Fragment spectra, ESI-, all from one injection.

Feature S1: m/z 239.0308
57.033 0.02
65.013 1.00 C3HN2-
77.013 0.07 C4HN2-
99.008 0.13 C4H3O3-
105.008 0.06
108.008 0.02
111.007 0.03
111.044 0.17 C6H7O2-
112.987 0.22 C4HO4-
133.003 0.07
155.035 0.17 C7H7O4- (loss of C2N2O2)
160.998 0.08
173.008 0.04
216.770 0.02
216.791 0.06
239.032 0.12
Result: Tentative composition C9H7N2O6-. Estimated probability 0.83. Elutes at 1.5 min. Collision energy 30.

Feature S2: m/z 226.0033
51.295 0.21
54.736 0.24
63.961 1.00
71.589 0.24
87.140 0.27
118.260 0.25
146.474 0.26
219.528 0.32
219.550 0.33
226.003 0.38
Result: Likely inorganic or metal-containing ion. This scan alone may not settle the call. Estimated probability 0.78. Elutes at 1.7 min. Collision energy 30.

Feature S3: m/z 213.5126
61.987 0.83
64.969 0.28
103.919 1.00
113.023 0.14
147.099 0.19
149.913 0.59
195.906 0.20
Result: Likely inorganic or metal-containing ion. Estimated probability 0.65. The spectrum may be mixed. Elutes at 2.2 min. Collision energy 30.

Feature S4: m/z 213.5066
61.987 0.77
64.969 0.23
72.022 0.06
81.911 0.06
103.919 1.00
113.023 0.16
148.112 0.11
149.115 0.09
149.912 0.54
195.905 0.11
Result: Likely inorganic or metal-containing ion. Estimated probability 0.80. Elutes at 2.3 min. Collision energy 30.

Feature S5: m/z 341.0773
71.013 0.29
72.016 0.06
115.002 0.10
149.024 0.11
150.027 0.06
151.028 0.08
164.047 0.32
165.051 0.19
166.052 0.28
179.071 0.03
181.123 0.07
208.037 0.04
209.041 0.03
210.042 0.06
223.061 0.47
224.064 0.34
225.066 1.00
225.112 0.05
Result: Ion formula C15H15O9-; adduct and structure open. The selected precursor is its M+2 isotope peak. Elutes at 6.0 min. Collision energy 30.

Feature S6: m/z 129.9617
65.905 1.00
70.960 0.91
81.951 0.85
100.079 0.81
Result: Likely inorganic or metal-containing ion. Estimated probability 0.65. Elutes at 6.8 min. Collision energy 30.

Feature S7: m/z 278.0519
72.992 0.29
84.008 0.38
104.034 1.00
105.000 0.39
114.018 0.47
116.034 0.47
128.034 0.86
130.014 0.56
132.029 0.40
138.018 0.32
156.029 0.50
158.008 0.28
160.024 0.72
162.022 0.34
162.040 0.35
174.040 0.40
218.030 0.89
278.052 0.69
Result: Precursor loses C2H4O2 to 218.030. Ranked ion formulas (unconfirmed): C9H12NO9- (score 0.76, explains 91%); C10H16NO4S2- (score 0.19, explains 100%). Under C9H12NO9-: peaks explained: 218.030 C7H8NO7-, 174.040 C6H8NO5-, 162.040 C5H8NO5-, 160.024 C5H6NO5-, 158.008 C5H4NO5-, 156.029 C6H6NO4-, 138.018 C6H4NO3-, 132.029 C4H6NO4-, 130.014 C4H4NO4-, 128.034 C5H6NO3-, 116.034 C4H6NO3-, 114.018 C4H4NO3-, 104.034 C3H6NO3-, 84.008 C3H2NO2-, 72.992 C2HO3-. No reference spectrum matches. Elutes at 8.1 min. Collision energy 30.

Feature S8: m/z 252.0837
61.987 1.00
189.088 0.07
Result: Tentative composition C7H14N3O7-. Estimated probability 0.53. Elutes at 8.4 min. Collision energy 30.

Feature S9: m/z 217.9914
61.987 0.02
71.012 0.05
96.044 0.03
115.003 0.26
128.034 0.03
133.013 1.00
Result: Small ions: 115.003 C4H3O4-. No confident formula. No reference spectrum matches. Elutes at 8.8 min. Collision energy 30.

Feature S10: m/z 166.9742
77.012 0.02
78.958 1.00 O3P- (loss of C3H4O3)
Result: Ion C3H4O6P-, likely [M-H]- of C3H5O6P; structure open. This scan alone may not settle the call. Estimated probability 0.84. Elutes at 9.0 min. Collision energy 30.
Candidates for C3H5O6P [M-H]-, with the chance of each: Phosphoenolpyruvate, C=C(OP(=O)(O)O)C(=O)O (0.13); Phosphonopyruvate, O=C(O)C(=O)CP(=O)(O)O (0.03); phosphono 2-hydroxyprop-2-enoate, C=C(O)C(=O)OP(=O)(O)O (0.03); 3-phosphonooxyprop-2-enoic acid, O=C(O)C=COP(=O)(O)O (0.03); other (0.78)

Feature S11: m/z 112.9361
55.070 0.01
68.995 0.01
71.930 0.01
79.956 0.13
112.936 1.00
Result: Likely inorganic or metal-containing ion. Estimated probability 0.65. Elutes at 9.7 min. Collision energy 30.

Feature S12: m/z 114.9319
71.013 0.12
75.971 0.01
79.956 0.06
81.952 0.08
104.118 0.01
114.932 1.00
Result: No confident formula. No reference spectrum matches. The spectrum may be mixed. Elutes at 9.8 min. Collision energy 30.

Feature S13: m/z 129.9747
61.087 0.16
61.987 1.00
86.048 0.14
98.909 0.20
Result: Likely inorganic or metal-containing ion. Estimated probability 0.65. Elutes at 13.1 min. Collision energy 30.

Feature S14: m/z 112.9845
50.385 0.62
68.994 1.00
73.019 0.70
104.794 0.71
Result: Ion formula C2F3O2-; adduct and structure open. This scan alone may not settle the call. Much of the strong signal is not assigned to this ion. Elutes at 15.0 min. Collision energy 30.

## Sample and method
Organism or sample type: Arabidopsis thaliana
Instrument: Thermo Q Exactive HF hybrid Orbitrap
Method: HILIC amide, negative mode
Material: plant tissue
Dataset: Arabidopsis Nit1 knockout metabolomics
Accession: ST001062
